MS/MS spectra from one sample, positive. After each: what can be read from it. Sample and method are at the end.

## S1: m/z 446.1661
m/z=153.055 ab=24 ann=C8H9O3+; m/z=215.107 ab=31 ann=C14H15O2+; m/z=231.102 ab=25 ann=C14H15O3+; m/z=257.116 ab=27; m/z=259.097 ab=28; m/z=263.092 ab=28 ann=C14H15O5+ loss of C5H13NO6; m/z=277.108 ab=26 ann=C15H17O5+ loss of C4H11NO6; m/z=285.113 ab=24 ann=C17H17O4+ loss of C2H11NO7; m/z=287.092 ab=40 ann=C16H15O5+ loss of C3H13NO6; m/z=301.107 ab=37 ann=C17H17O5+ loss of C2H11NO6; m/z=305.102 ab=51 ann=C16H17O6+ loss of C3H11NO5; m/z=315.087 ab=38 ann=C17H15O6+ loss of C2H13NO5; m/z=319.118 ab=42 ann=C17H19O6+ loss of C2H9NO5; m/z=329.102 ab=28 ann=C18H17O6+ loss of CH11NO5; m/z=333.097 ab=41 ann=C17H17O7+ loss of C2H11NO4; m/z=337.129 ab=24 ann=C17H21O7+ loss of C2H7NO4; m/z=347.113 ab=72 ann=C18H19O7+ loss of CH9NO4; m/z=347.150 ab=24; m/z=351.108 ab=44 ann=C17H19O8+ loss of C2H9NO3; m/z=365.086 ab=30; m/z=365.123 ab=94 ann=C18H21O8+ loss of CH7NO3; m/z=375.106 ab=47; m/z=379.103 ab=32 ann=C18H19O9+ loss of CH9NO2; m/z=383.135 ab=55 ann=C18H23O9+ loss of CH5NO2; m/z=393.116 ab=99; m/z=393.157 ab=24; m/z=411.129 ab=100 ann=C19H23O10+ loss of H2O + NH3; m/z=429.137 ab=49
ID: Tentative composition C19H28NO11+. Retention 3.3 min.

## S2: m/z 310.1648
m/z=85.029 ab=11 ann=C4H5O2+; m/z=88.040 ab=17 ann=C3H6NO2+; m/z=97.029 ab=6 ann=C5H5O2+; m/z=117.055 ab=8 ann=C5H9O3+ loss of C11H15NO2; m/z=127.039 ab=8 ann=C6H7O3+ loss of C10H17NO2; m/z=132.081 ab=4 ann=C9H10N+ loss of C7H14O5; m/z=149.096 ab=6 ann=C10H13O+ loss of C6H11NO4; m/z=164.093 ab=8; m/z=165.091 ab=5 ann=C10H13O2+ loss of C6H11NO3; m/z=191.107 ab=4 ann=C12H15O2+ loss of C4H9NO3; m/z=192.102 ab=8 ann=C11H14NO2+ loss of C5H10O3; m/z=204.102 ab=4 ann=C12H14NO2+ loss of C4H10O3; m/z=211.059 ab=4; m/z=232.096 ab=5; m/z=246.112 ab=5; m/z=250.106 ab=4; m/z=250.144 ab=10 ann=C14H20NO3+ loss of C2H4O2; m/z=252.123 ab=6; m/z=264.121 ab=6; m/z=274.109 ab=6; m/z=275.102 ab=5; m/z=278.104 ab=9; m/z=292.083 ab=7; m/z=292.119 ab=15; m/z=292.157 ab=6; m/z=293.113 ab=9; m/z=293.149 ab=6; m/z=310.165 ab=100 ann=precursor
ID: The ion is C16H24NO5+. This scan alone may not settle the call. Retention 3.1 min.

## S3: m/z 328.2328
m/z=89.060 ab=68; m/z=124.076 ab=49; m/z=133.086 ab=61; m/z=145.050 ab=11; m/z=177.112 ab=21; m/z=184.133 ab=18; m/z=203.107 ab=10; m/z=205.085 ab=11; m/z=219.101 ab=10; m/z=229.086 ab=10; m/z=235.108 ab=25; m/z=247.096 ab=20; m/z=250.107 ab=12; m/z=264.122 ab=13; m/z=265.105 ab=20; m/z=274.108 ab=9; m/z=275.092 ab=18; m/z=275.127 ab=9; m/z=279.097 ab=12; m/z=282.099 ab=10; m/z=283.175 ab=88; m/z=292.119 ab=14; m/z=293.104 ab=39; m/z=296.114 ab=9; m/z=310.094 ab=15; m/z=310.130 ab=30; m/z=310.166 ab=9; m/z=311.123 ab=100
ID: The ion is C14H34NO7+. Retention 2.9 min.

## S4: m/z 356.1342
m/z=85.029 ab=41 ann=C4H5O2+; m/z=87.045 ab=37 ann=C4H7O2+; m/z=99.045 ab=31 ann=C5H7O2+; m/z=101.060 ab=29 ann=C5H9O2+; m/z=111.044 ab=40 ann=C6H7O2+; m/z=127.039 ab=32 ann=C6H7O3+; m/z=139.039 ab=44 ann=C7H7O3+; m/z=169.050 ab=39 ann=C8H9O4+ loss of C8H13NO4; m/z=182.081 ab=55 ann=C9H12NO3+ loss of C7H10O5; m/z=225.039 ab=27; m/z=239.054 ab=36; m/z=275.093 ab=37; m/z=275.124 ab=29; m/z=278.104 ab=33 ann=C14H16NO5+ loss of C2H6O3; m/z=292.120 ab=32 ann=C15H18NO5+ loss of CH2O2 + H2O; m/z=293.103 ab=43 ann=C15H17O6+ loss of CH5NO2; m/z=303.087 ab=36 ann=C16H15O6+ loss of 2 H2O + NH3; m/z=303.124 ab=46; m/z=306.099 ab=32 ann=C15H16NO6+ loss of CH6O2; m/z=310.126 ab=29; m/z=320.115 ab=39; m/z=321.099 ab=79 ann=C16H17O7+ loss of H2O + NH3; m/z=321.136 ab=51; m/z=324.107 ab=27; m/z=338.125 ab=87 ann=C16H20NO7+ loss of H2O; m/z=339.107 ab=100; m/z=339.155 ab=36; m/z=356.136 ab=69 ann=precursor
ID: The ion is C16H22NO8+. Retention 2.9 min.

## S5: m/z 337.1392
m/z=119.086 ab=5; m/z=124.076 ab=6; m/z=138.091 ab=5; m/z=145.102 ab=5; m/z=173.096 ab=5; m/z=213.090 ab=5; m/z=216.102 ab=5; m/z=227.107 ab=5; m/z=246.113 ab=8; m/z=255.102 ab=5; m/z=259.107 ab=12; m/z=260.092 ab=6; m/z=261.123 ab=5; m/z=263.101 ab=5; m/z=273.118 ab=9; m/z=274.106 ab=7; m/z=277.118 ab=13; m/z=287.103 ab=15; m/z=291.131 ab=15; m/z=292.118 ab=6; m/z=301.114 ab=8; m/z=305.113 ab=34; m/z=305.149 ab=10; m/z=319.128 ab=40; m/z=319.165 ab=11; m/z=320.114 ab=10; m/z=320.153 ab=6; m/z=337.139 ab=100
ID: The ion is C16H21N2O6+. Retention 3.2 min.

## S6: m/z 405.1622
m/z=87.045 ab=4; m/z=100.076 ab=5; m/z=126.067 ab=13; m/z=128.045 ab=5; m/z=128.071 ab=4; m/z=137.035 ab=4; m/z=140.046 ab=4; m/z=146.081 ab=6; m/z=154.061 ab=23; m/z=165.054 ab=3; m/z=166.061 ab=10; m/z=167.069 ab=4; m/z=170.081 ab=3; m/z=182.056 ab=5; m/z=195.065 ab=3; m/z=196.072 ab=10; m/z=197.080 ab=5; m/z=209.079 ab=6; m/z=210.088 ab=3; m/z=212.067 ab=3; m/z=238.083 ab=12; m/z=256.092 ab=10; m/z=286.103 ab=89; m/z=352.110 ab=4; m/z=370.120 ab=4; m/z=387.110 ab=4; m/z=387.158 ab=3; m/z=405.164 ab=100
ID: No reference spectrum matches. No formula scored well. By mass alone: 154.061 C6H8N3O2+, 146.081 C6H12NO3+, 126.067 C5H8N3O+, 100.076 C5H10NO+. Retention 3.0 min.

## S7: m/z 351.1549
m/z=83.050 ab=4 ann=C5H7O+; m/z=136.076 ab=4 ann=C8H10NO+; m/z=145.102 ab=4 ann=C11H13+; m/z=157.102 ab=4 ann=C12H13+ loss of C5H10N2O6; m/z=171.081 ab=3 ann=C12H11O+ loss of C5H12N2O5; m/z=173.096 ab=5 ann=C12H13O+ loss of C5H10N2O5; m/z=199.112 ab=3 ann=C14H15O+ loss of C3H8N2O5; m/z=213.092 ab=4 ann=C14H13O2+ loss of C3H10N2O4; m/z=241.123 ab=4 ann=C16H17O2+ loss of CH6N2O4; m/z=245.120 ab=4; m/z=259.101 ab=4; m/z=259.105 ab=4 ann=C11H17NO6+•; m/z=273.122 ab=5 ann=C12H19NO6+•; m/z=277.117 ab=4; m/z=287.100 ab=6; m/z=287.135 ab=4; m/z=289.155 ab=4 ann=C16H21N2O3+ loss of CH2O3; m/z=291.097 ab=4; m/z=291.134 ab=8 ann=C15H19N2O4+ loss of C2H4O2; m/z=301.119 ab=8 ann=C16H17N2O4+ loss of CH6O2; m/z=305.110 ab=7; m/z=305.149 ab=7; m/z=315.130 ab=5; m/z=319.130 ab=16 ann=C16H19N2O5+ loss of CH4O; m/z=333.107 ab=16; m/z=333.144 ab=24 ann=C17H21N2O5+ loss of H2O; m/z=334.133 ab=9; m/z=351.157 ab=100 ann=precursor
ID: Tentative composition C17H23N2O6+. Retention 2.9 min.

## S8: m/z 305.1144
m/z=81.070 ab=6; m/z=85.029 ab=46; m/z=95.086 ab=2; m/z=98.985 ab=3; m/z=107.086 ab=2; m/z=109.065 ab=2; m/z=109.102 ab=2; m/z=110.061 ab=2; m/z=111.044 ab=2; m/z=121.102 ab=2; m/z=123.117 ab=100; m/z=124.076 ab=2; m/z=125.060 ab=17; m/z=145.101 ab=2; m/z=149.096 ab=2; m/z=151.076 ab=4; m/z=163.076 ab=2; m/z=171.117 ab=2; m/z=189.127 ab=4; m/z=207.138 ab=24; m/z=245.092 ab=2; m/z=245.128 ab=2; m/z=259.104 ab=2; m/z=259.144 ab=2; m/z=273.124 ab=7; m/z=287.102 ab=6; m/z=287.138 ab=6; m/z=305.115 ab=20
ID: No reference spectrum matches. Candidate ion formulas, none certain: C13H22O6P+ (score 0.83, explains 74%); C14H22ClO5+ (score 0.09, explains 81%). If right, neutral C13H21O6P, [M+H]+. Under C13H22O6P+: peaks explained: 207.138 C13H19O2+, 151.076 C9H11O2+, 125.060 C7H9O2+, 123.117 C9H15+, 85.029 C4H5O2+, 81.070 C6H9+. Losses from the precursor: H3PO4 to 207.138. Retention 2.9 min.

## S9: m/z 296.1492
m/z=105.070 ab=5 ann=C8H9+ loss of C7H13NO5; m/z=107.086 ab=3 ann=C8H11+ loss of C7H11NO5; m/z=127.039 ab=4 ann=C6H7O3+ loss of C9H15NO2; m/z=132.081 ab=6 ann=C9H10N+ loss of C6H12O5; m/z=139.039 ab=10 ann=C7H7O3+ loss of C8H15NO2; m/z=141.055 ab=5 ann=C7H9O3+ loss of C8H13NO2; m/z=149.096 ab=16 ann=C10H13O+ loss of C5H9NO4; m/z=160.076 ab=5 ann=C10H10NO+ loss of C5H12O4; m/z=165.091 ab=18 ann=C10H13O2+ loss of C5H9NO3; m/z=169.050 ab=17 ann=C8H9O4+ loss of C7H13NO; m/z=178.086 ab=4 ann=C10H12NO2+ loss of C5H10O3; m/z=190.122 ab=4 ann=C12H16NO+ loss of C3H6O4; m/z=191.107 ab=10 ann=C12H15O2+ loss of C3H7NO3; m/z=192.102 ab=11 ann=C11H14NO2+ loss of C4H8O3; m/z=197.044 ab=19 ann=C9H9O5+ loss of C6H13N; m/z=208.133 ab=12 ann=C12H18NO2+ loss of C3H4O3; m/z=215.055 ab=29; m/z=223.133 ab=4 ann=C13H19O3+ loss of C2H3NO2; m/z=229.071 ab=12; m/z=232.133 ab=4 ann=C14H18NO2+ loss of CH2O2 + H2O; m/z=238.107 ab=10 ann=C12H16NO4+ loss of C3H6O; m/z=247.081 ab=4; m/z=250.107 ab=4; m/z=250.144 ab=30; m/z=254.138 ab=4; m/z=278.102 ab=6; m/z=278.139 ab=4 ann=C15H20NO4+ loss of H2O; m/z=296.149 ab=100 ann=precursor
ID: C15H22NO5+; most likely C15H21NO5 as [M+H]+. No structure assigned. Retention 3.2 min.

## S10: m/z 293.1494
m/z=124.076 ab=3 ann=C7H10NO+ loss of C8H11NO3; m/z=130.086 ab=5 ann=C6H12NO2+ loss of C9H9NO2; m/z=136.076 ab=6 ann=C8H10NO+ loss of C7H11NO3; m/z=138.092 ab=3 ann=C8H12NO+ loss of C7H9NO3; m/z=145.101 ab=2 ann=C11H13+ loss of C4H8N2O4; m/z=146.060 ab=2 ann=C9H8NO+ loss of C6H13NO3; m/z=159.117 ab=2 ann=C12H15+ loss of C3H6N2O4; m/z=162.091 ab=2 ann=C10H12NO+ loss of C5H9NO3; m/z=187.111 ab=2; m/z=206.103 ab=7; m/z=230.119 ab=2 ann=C14H16NO2+ loss of CH5NO2; m/z=231.150 ab=2 ann=C14H19N2O+ loss of CH2O3; m/z=233.092 ab=3 ann=C12H13N2O3+ loss of C3H8O; m/z=233.130 ab=5; m/z=234.112 ab=2 ann=C13H16NO3+ loss of C2H5NO; m/z=243.114 ab=2 ann=C14H15N2O2+ loss of CH6O2; m/z=247.106 ab=3; m/z=247.146 ab=3; m/z=248.128 ab=4; m/z=249.160 ab=2; m/z=258.112 ab=2 ann=C15H16NO3+ loss of H2O + NH3; m/z=261.088 ab=3; m/z=261.124 ab=9 ann=C14H17N2O3+ loss of CH4O; m/z=275.103 ab=7; m/z=275.139 ab=18 ann=C15H19N2O3+ loss of H2O; m/z=276.088 ab=2; m/z=276.124 ab=5 ann=C15H18NO4+ loss of NH3; m/z=293.151 ab=100 ann=precursor
ID: C15H21N2O4+; most likely C15H20N2O4 as [M+H]+. No structure assigned. Retention 3.2 min.
Candidates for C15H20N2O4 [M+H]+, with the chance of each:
7% Epiderstatin, CC1CC(C)C(O)=NC1=CC(=O)CC1CC(=O)N=C(O)C1
6% Bripiodionen, CC(C)C1OC(=C2C(=O)C(CC(N)=O)N=C2O)C=CC1C
87% something else

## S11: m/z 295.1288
m/z=84.045 ab=12 ann=C4H6NO+; m/z=120.081 ab=68 ann=C8H10N+ loss of C6H9NO5; m/z=124.076 ab=12 ann=C7H10NO+ loss of C7H9NO4; m/z=136.062 ab=24; m/z=136.076 ab=22 ann=C8H10NO+ loss of C6H9NO4; m/z=138.091 ab=7 ann=C8H12NO+ loss of C6H7NO4; m/z=150.078 ab=23; m/z=161.096 ab=9 ann=C11H13O+ loss of C3H6N2O4; m/z=162.041 ab=14; m/z=166.086 ab=36 ann=C9H12NO2+ loss of C5H7NO3; m/z=186.092 ab=8 ann=C12H12NO+ loss of C2H7NO4; m/z=189.090 ab=8; m/z=218.082 ab=7 ann=C12H12NO3+ loss of C2H7NO2; m/z=232.097 ab=14 ann=C13H14NO3+ loss of CH5NO2; m/z=233.131 ab=8; m/z=235.111 ab=12; m/z=249.123 ab=11; m/z=250.106 ab=9; m/z=250.144 ab=22; m/z=251.139 ab=7 ann=C13H19N2O3+ loss of CO2; m/z=259.106 ab=8; m/z=263.104 ab=16 ann=C13H15N2O4+ loss of CH4O; m/z=263.140 ab=12; m/z=277.118 ab=36 ann=C14H17N2O4+ loss of H2O; m/z=277.155 ab=20; m/z=278.106 ab=20; m/z=278.141 ab=9; m/z=295.131 ab=100 ann=precursor
ID: Tentatively Glutamylphenylalanine, NC(CCC(=O)NC(Cc1ccccc1)C(=O)O)C(=O)O (C14H18N2O5, [M+H]+). Retention 3.1 min.
Candidates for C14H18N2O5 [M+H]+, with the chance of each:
57% Glutamylphenylalanine, NC(CCC(=O)NC(Cc1ccccc1)C(=O)O)C(=O)O
43% something else

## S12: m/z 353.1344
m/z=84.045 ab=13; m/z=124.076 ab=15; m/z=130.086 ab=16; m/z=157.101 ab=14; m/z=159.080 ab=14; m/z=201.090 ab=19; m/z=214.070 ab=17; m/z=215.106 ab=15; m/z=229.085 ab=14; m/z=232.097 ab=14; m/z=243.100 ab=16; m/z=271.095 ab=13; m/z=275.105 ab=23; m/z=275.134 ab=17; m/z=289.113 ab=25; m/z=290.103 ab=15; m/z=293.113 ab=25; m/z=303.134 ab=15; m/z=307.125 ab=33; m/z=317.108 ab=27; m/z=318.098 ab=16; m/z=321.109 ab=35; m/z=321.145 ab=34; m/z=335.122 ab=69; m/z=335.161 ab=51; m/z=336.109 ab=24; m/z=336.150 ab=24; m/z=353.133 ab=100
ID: Tentative composition C16H21N2O7+. This scan alone may not settle the call. Retention 3.1 min.

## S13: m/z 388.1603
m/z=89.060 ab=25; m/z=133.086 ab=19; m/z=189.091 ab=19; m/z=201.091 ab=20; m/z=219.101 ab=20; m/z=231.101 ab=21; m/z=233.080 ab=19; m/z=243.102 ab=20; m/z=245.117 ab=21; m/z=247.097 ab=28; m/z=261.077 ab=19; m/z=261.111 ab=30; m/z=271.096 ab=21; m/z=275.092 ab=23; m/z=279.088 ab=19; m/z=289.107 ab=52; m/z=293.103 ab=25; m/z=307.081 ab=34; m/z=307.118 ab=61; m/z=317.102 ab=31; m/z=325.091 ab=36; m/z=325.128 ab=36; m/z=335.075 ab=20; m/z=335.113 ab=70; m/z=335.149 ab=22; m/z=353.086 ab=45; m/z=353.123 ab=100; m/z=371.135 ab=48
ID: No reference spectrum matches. Candidate ion formulas, none certain: C17H26NO9+ (score 0.89, explains 73%). If right, neutral C17H22O9, [M+NH4]+. Under C17H26NO9+: assigned ions: 371.135 C17H23O9+, 353.123 C17H21O8+, 335.113 C17H19O7+, 325.128 C16H21O7+, 317.102 C17H17O6+, 307.118 C16H19O6+, 307.081 C15H15O7+, 293.103 C15H17O6+, 289.107 C16H17O5+, 279.088 C14H15O6+, 275.092 C15H15O5+, 271.096 C16H15O4+, 261.077 C14H13O5+, 247.097 C14H15O4+, 245.117 C15H17O3+, 243.102 C15H15O3+, 189.091 C12H13O2+, 133.086 C6H13O3+, 89.060 C4H9O2+. Losses from the precursor: NH3 to 371.135, H2O + NH3 to 353.123. Retention 3.2 min.

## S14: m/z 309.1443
m/z=120.081 ab=15 ann=C8H10N+ loss of C7H11NO5; m/z=124.076 ab=7 ann=C7H10NO+ loss of C8H11NO4; m/z=136.076 ab=4 ann=C8H10NO+ loss of C7H11NO4; m/z=138.091 ab=4 ann=C8H12NO+ loss of C7H9NO4; m/z=162.077 ab=4 ann=C6H12NO4+ loss of C9H9NO; m/z=162.092 ab=4 ann=C10H12NO+ loss of C5H9NO4; m/z=175.075 ab=4 ann=C11H11O2+ loss of C4H10N2O3; m/z=188.107 ab=4 ann=C12H14NO+ loss of C3H7NO4; m/z=192.102 ab=3 ann=C11H14NO2+ loss of C4H7NO3; m/z=231.116 ab=5; m/z=232.097 ab=4 ann=C13H14NO3+ loss of C2H7NO2; m/z=245.128 ab=4; m/z=246.113 ab=5 ann=C14H16NO3+ loss of CH5NO2; m/z=247.145 ab=6 ann=C14H19N2O2+ loss of CH2O3; m/z=249.125 ab=6 ann=C13H17N2O3+ loss of C2H4O2; m/z=259.108 ab=5 ann=C14H15N2O3+ loss of CH6O2; m/z=263.103 ab=4 ann=C13H15N2O4+ loss of C2H6O; m/z=263.139 ab=9; m/z=264.122 ab=5; m/z=265.155 ab=4 ann=C14H21N2O3+ loss of CO2; m/z=273.122 ab=7; m/z=274.108 ab=3 ann=C15H16NO4+ loss of H2O + NH3; m/z=277.119 ab=12 ann=C14H17N2O4+ loss of CH4O; m/z=291.098 ab=17; m/z=291.134 ab=33 ann=C15H19N2O4+ loss of H2O; m/z=292.082 ab=5; m/z=292.119 ab=10 ann=C15H18NO5+ loss of NH3; m/z=309.145 ab=100 ann=precursor
ID: C15H21N2O5+; most likely C15H20N2O5 as [M+H]+. No structure assigned. Retention 2.9 min.

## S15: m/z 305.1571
m/z=81.070 ab=3 ann=C6H9+; m/z=85.029 ab=17 ann=C4H5O2+; m/z=95.086 ab=1; m/z=98.985 ab=1; m/z=107.086 ab=1; m/z=109.101 ab=1; m/z=121.102 ab=1; m/z=123.117 ab=38 ann=C9H15+ loss of C3H11NaO7; m/z=125.060 ab=7 ann=C7H9O2+ loss of C5H17NaO5; m/z=139.075 ab=1; m/z=145.101 ab=1; m/z=149.096 ab=1; m/z=151.075 ab=1; m/z=171.117 ab=1; m/z=189.127 ab=1; m/z=207.138 ab=9; m/z=245.127 ab=1; m/z=259.107 ab=1; m/z=273.123 ab=1; m/z=287.101 ab=1; m/z=287.137 ab=1; m/z=305.156 ab=100 ann=precursor
ID: Tentatively Hexaethylene glycol, OCCOCCOCCOCCOCCOCCO (C12H26O7, [M+Na]+). Another ion of the same compound would help confirm this. Retention 2.9 min.

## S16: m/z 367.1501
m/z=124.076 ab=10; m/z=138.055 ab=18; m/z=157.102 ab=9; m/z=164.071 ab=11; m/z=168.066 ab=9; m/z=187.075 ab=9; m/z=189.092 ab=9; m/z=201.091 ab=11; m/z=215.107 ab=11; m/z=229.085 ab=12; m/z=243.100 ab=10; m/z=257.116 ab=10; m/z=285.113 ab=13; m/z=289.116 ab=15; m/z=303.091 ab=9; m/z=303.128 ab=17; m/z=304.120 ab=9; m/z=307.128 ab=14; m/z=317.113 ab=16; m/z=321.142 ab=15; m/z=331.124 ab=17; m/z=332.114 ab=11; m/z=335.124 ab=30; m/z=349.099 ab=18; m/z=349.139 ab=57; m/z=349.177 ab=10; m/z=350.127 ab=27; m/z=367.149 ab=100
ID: The ion is C17H23N2O7+. Retention 3.0 min.

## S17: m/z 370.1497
m/z=85.029 ab=24 ann=C4H5O2+; m/z=99.044 ab=46 ann=C5H7O2+; m/z=111.044 ab=33 ann=C6H7O2+; m/z=127.039 ab=20 ann=C6H7O3+; m/z=173.096 ab=21; m/z=220.096 ab=21; m/z=243.102 ab=24 ann=C15H15O3+ loss of C2H9NO5; m/z=260.093 ab=21 ann=C14H14NO4+ loss of C3H10O4; m/z=261.113 ab=21 ann=C15H17O4+ loss of C2H7NO4; m/z=271.097 ab=26 ann=C16H15O4+ loss of CH9NO4; m/z=289.108 ab=50 ann=C16H17O5+ loss of CH7NO3; m/z=292.083 ab=20 ann=C14H14NO6+ loss of C3H10O2; m/z=292.114 ab=20; m/z=306.099 ab=31 ann=C15H16NO6+ loss of C2H8O2; m/z=306.135 ab=21 ann=C16H20NO5+ loss of CH2O2 + H2O; m/z=307.120 ab=41 ann=C16H19O6+ loss of CH5NO2; m/z=317.102 ab=48 ann=C17H17O6+ loss of 2 H2O + NH3; m/z=317.139 ab=20; m/z=324.108 ab=22 ann=C15H18NO7+ loss of C2H6O; m/z=324.145 ab=20 ann=C16H22NO6+ loss of CH2O2; m/z=334.094 ab=31; m/z=334.125 ab=31; m/z=335.115 ab=97 ann=C17H19O7+ loss of H2O + NH3; m/z=335.151 ab=22; m/z=352.103 ab=49; m/z=352.142 ab=48; m/z=353.128 ab=100; m/z=370.151 ab=68 ann=precursor
ID: The ion is C17H24NO8+. Retention 3.0 min.

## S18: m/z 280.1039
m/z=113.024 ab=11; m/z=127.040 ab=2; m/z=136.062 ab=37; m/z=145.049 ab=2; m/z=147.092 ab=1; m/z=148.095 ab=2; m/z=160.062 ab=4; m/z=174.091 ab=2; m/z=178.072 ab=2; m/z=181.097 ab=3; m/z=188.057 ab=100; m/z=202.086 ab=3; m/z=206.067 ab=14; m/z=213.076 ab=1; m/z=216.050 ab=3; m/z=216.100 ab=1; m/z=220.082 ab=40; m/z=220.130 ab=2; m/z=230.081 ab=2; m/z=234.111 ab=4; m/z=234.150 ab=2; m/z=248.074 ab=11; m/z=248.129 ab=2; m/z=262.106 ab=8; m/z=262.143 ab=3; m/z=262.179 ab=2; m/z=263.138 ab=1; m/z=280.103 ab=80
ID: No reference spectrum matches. No formula scored well. By mass alone: 136.062 C5H6N5+, 113.024 C5H5O3+. Possible markers: 136.062 (protonated adenine). Retention 3.2 min.

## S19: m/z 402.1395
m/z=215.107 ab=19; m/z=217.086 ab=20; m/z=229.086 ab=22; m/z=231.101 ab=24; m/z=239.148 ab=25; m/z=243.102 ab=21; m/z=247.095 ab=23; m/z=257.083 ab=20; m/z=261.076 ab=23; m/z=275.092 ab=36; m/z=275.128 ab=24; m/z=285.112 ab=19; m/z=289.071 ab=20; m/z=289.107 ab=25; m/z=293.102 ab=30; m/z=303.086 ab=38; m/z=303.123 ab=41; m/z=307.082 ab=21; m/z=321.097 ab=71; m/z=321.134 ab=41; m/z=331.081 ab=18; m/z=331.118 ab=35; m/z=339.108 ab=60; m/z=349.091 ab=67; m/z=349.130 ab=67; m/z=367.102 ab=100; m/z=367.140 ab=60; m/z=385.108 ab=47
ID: C17H24NO10+; most likely C17H20O10 as [M+NH4]+. No structure assigned. Retention 2.9 min.

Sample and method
Source given for the study: environmental samples
MS platform: Q Exactive
Preparation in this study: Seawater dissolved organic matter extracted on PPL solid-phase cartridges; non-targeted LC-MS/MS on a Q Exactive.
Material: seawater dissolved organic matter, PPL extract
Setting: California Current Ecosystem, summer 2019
Extract: PPL solid-phase extraction
Data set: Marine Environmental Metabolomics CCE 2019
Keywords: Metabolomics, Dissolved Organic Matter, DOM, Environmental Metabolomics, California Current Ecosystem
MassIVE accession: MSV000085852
